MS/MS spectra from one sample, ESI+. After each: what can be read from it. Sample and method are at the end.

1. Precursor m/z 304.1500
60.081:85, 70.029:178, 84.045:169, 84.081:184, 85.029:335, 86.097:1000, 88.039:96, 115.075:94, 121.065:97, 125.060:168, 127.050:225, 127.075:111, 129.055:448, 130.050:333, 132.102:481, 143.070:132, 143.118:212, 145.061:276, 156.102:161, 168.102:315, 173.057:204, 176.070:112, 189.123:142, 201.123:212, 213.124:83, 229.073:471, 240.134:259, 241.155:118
C12H22N3O6+; most likely C12H21N3O6 as [M+H]+. No structure assigned. This scan alone may not settle the call. Observed at 0.8 min.
Fragment ions: 240.134 = C11H18N3O3+ (CH2O2 + H2O lost); 213.124 = C10H17N2O3+ (C2H5NO3 lost); 201.123 = C9H17N2O3+; 189.123 = C8H17N2O3+; 176.070 = C10H10NO2+; 173.057 = C6H9N2O4+; 168.102 = C9H14NO2+; 156.102 = C8H14NO2+; 145.061 = C5H9N2O3+; 143.118 = C7H15N2O+; 143.070 = C7H11O3+; 132.102 = C6H14NO2+; 130.050 = C5H8NO3+; 129.055 = C6H9O3+; 127.075 = C7H11O2+; 127.050 = C5H7N2O2+; 125.060 = C7H9O2+; 121.065 = C8H9O+; 115.075 = C6H11O2+; 88.039 = C3H6NO2+; 86.097 = C5H12N+; 85.029 = C4H5O2+; 84.081 = C5H10N+; 84.045 = C4H6NO+; 70.029 = C3H4NO+; 60.081 = C3H10N+

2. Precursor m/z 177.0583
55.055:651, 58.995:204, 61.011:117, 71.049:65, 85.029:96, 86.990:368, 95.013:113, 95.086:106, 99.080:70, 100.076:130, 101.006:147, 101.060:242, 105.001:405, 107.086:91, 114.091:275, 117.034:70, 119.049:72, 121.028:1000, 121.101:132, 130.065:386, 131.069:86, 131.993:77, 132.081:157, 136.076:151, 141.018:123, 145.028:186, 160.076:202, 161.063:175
Tentative composition C7H13O3S+. May be an in-source fragment. Observed at 1.0 min.

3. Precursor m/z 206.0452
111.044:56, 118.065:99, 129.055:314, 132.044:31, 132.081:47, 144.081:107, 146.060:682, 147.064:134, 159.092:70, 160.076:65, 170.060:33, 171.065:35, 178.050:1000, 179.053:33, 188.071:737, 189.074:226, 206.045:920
[M+H]+ of C10H7NO4, probably xanthurenic acid, O=C(O)c1cc(O)c2cccc(O)c2n1. Observed at 1.1 min.
Candidates for C10H7NO4 [M+H]+, with the chance of each: xanthurenic acid, O=C(O)c1cc(O)c2cccc(O)c2n1 (73%); not listed (27%)
Fragment ions: 206.045 = C10H8NO4+ precursor; 178.050 = C9H8NO3+ (CO lost); 118.065 = C8H8N+ (C2O4 lost)

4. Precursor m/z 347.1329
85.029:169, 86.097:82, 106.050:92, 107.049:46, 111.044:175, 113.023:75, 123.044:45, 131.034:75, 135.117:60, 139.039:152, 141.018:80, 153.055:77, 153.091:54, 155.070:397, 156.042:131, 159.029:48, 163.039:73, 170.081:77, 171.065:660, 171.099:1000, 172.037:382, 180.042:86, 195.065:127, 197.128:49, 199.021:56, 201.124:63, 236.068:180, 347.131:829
By mass alone: 155.070 C8H11O3+, 153.055 C8H9O3+, 135.117 C10H15+, 113.023 C5H5O3+, 111.044 C6H7O2+, 106.050 C3H8NO3+, 86.097 C5H12N+, 85.029 C4H5O2+. Observed at 0.9 min.

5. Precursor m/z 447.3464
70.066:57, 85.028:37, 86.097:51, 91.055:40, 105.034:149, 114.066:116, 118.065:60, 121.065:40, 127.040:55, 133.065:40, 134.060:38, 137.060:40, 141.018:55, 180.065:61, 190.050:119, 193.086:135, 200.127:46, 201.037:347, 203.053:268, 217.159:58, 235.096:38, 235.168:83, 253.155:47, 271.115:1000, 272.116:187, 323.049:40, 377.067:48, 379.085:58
Tentative composition C28H47O4+. This scan alone may not settle the call. Some main peaks are unassigned, so the spectrum may be mixed. Observed at 1.0 min.

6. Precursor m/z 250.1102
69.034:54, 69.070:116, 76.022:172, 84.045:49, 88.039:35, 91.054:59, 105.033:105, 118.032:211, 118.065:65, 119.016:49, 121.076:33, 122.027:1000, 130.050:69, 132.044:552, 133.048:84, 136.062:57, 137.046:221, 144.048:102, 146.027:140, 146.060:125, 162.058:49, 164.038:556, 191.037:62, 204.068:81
Tentative composition C10H20NO4S+. This scan alone may not settle the call. Observed at 0.9 min.
Fragment ions: 204.068 = C8H14NO3S+ (C2H6O lost); 191.037 = C7H11O4S+ (C3H9N lost); 164.038 = C5H10NO3S+ (C5H10O lost); 162.058 = C6H12NO2S+ (C4H8O2 lost); 146.060 = C9H8NO+; 146.027 = C5H8NO2S+; 144.048 = C6H10NOS+; 132.044 = C8H6NO+; 130.050 = C5H8NO3+; 122.027 = C3H8NO2S+; 119.016 = C4H7O2S+; 118.065 = C8H8N+; 118.032 = C4H8NOS+; 105.033 = C7H5O+; 91.054 = C7H7+; 84.045 = C4H6NO+; 76.022 = C2H6NS+; 69.070 = C5H9+; 69.034 = C4H5O+

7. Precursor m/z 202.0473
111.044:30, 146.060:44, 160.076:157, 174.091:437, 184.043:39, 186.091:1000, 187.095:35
Tentative composition C9H9NNaO3+. Another ion of the same compound would help confirm this. Some main peaks are unassigned, so the spectrum may be mixed. Observed at 1.0 min.

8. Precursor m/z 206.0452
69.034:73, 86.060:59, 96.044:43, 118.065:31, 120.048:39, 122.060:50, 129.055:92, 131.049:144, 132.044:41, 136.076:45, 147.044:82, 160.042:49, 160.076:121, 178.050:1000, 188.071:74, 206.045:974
C10H8NO4+; most likely C10H7NO4 as [M+H]+. No structure assigned. Observed at 0.9 min.
Candidates for C10H7NO4 [M+H]+, with the chance of each: xanthurenic acid, O=C(O)c1cc(O)c2cccc(O)c2n1 (21%); (8-hydroxy-4-oxo-1H-quinolin-2-yl) formate, O=COc1cc(=O)c2cccc(O)c2[nH]1 (5%); not listed (74%)
Fragment ions: 206.045 = C10H8NO4+ precursor; 178.050 = C9H8NO3+ (CO lost); 147.044 = C9H7O2+ (CHNO2 lost); 132.044 = C8H6NO+ (C2H2O3 lost); 131.049 = C9H7O+ (CHNO3 lost); 122.060 = C7H8NO+ (C3O3 lost); 69.034 = C4H5O+

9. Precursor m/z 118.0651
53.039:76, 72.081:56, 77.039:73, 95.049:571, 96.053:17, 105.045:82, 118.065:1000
Tentative composition C8H8N+. Observed at 1.1 min.

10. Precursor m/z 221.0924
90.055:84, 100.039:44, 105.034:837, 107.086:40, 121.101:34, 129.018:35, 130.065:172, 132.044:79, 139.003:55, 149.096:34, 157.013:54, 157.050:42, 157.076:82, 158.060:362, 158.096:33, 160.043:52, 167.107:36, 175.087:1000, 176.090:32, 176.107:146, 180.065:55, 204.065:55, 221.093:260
Tentatively Oxindolylalanine, NC(CC1C(=O)Nc2ccccc21)C(=O)O (C11H12N2O3, [M+H]+). Observed at 0.9 min.
Candidates for C11H12N2O3 [M+H]+, with the chance of each: Oxindolylalanine, NC(CC1C(=O)Nc2ccccc21)C(=O)O (65%); 2-(3-amino-2-oxo-3,4-dihydro-1H-quinolin-4-yl)acetic acid, NC1C(=O)Nc2ccccc2C1CC(=O)O (3%); O=C(O)C1CC2c3ccccc3NOC2N1 (3%); not listed (29%)
Fragment ions: 221.093 = C11H13N2O3+ precursor; 204.065 = C11H10NO3+ (NH3 lost); 180.065 = C9H10NO3+ (C2H3N lost); 175.087 = C10H11N2O+ (CH2O2 lost); 158.060 = C10H8NO+ (CH5NO2 lost); 157.076 = C10H9N2+ (CH2O2 + H2O lost); 132.044 = C8H6NO+ (C3H7NO2 lost); 130.065 = C9H8N+ (C2H5NO3 lost); 107.086 = C8H11+; 105.034 = C7H5O+; 100.039 = C4H6NO2+; 90.055 = C3H8NO2+

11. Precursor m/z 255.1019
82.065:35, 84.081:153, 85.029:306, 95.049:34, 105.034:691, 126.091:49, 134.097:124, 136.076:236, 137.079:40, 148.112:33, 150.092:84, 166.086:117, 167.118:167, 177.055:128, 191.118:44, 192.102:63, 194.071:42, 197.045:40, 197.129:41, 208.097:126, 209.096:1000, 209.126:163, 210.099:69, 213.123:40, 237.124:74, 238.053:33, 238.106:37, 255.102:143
Losses from the precursor: CH2O2 to 209.096, C6H6 to 177.055. By mass alone: 167.118 C9H15N2O+, 150.092 C9H12NO+, 136.076 C8H10NO+, 134.097 C9H12N+, 85.029 C4H5O2+, 84.081 C5H10N+. Observed at 1.0 min.

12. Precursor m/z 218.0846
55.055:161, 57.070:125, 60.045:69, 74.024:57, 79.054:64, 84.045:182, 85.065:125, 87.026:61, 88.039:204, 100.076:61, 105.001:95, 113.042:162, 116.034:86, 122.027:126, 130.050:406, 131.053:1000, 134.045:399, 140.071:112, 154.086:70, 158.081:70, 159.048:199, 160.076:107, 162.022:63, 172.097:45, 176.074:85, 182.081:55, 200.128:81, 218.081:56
Tentative composition C9H16NO3S+. Observed at 0.9 min.
Fragment ions: 182.081 = C9H12NO3+ (H4S lost); 176.074 = C7H14NO2S+ (C2H2O lost); 172.097 = C8H14NO3+ (CH2S lost); 162.022 = C5H8NO3S+ (C4H8 lost); 159.048 = C7H11O2S+ (C2H5NO lost); 158.081 = C7H12NO3+ (C2H4S lost); 154.086 = C8H12NO2+ (CH4OS lost); 140.071 = C7H10NO2+ (C2H6OS lost); 131.053 = C6H11OS+ (C3H5NO2 lost); 130.050 = C5H8NO3+ (C4H8S lost); 122.027 = C3H8NO2S+ (C6H8O lost); 116.034 = C4H6NO3+; 113.042 = C6H9S+; 105.001 = C3H5O2S+; 100.076 = C5H10NO+; 88.039 = C3H6NO2+; 87.026 = C4H7S+; 85.065 = C5H9O+; 84.045 = C4H6NO+; 79.054 = C6H7+; 74.024 = C2H4NO2+; 60.045 = C2H6NO+; 57.070 = C4H9+; 55.055 = C4H7+

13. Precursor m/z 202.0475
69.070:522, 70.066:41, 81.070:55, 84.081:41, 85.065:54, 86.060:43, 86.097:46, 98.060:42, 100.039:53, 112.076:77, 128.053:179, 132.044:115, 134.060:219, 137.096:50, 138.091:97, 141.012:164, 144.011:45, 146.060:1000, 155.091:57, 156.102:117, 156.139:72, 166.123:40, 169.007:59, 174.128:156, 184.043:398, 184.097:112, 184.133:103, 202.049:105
Tentative composition C9H9NNaO3+. Another ion of the same compound would help confirm this. Observed at 1.0 min.

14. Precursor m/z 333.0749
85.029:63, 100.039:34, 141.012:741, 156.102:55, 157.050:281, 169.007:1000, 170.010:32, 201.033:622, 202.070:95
[M+H]+ of C12H16N2O7S, probably COC(=O)Cc1cn(C2OC(CO)C(O)C2O)c(=S)[nH]c1=O. Observed at 0.9 min.
Candidates, with the chance of each: COC(=O)Cc1cn(C2OC(CO)C(O)C2O)c(=S)[nH]c1=O as [M+H]+ (73%); COC(=O)CSc1[nH]c(=O)cc[n+]1C1OC(CO)C(O)C1O as [M+H]+ (4%); not listed (23%)
Fragment ions: 201.033 = C7H9N2O3S+ (*n1cc(CC(=O)OC)c(=O)[nH]c1=S); 169.007 = C6H5N2O2S+; 157.050 = C7H9O4+; 156.102 = C8H14NO2+; 141.012 = C5H5N2OS+; 85.029 = C4H5O2+

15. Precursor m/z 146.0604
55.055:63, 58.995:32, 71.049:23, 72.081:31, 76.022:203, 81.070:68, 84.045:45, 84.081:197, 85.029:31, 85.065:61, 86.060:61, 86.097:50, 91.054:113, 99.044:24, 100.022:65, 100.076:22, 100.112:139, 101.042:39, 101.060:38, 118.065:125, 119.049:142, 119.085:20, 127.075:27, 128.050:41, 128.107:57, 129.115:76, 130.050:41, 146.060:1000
Tentative composition C9H8NO+. Observed at 1.0 min.

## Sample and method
Source: Homo sapiens
MS platform: Q Exactive
Sample: extract: methanol; clinical group: healthy; material: urine; method: C18 positive ESI, Q Exactive
Dataset: Amerindians UrbanizationGradient
Repository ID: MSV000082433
